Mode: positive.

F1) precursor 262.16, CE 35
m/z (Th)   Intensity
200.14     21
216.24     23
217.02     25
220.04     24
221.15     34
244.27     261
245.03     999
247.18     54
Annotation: Tentative composition C19H20N+. The call may need more than this one scan. RT 8.8 min.

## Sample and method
Listed for the study as a whole: Medicago truncatula, blank sample
Mass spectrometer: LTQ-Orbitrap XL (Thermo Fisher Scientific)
Sample: tissue: shoot; organism: Medicago truncatula; cultivar: Jemalong A17
Title: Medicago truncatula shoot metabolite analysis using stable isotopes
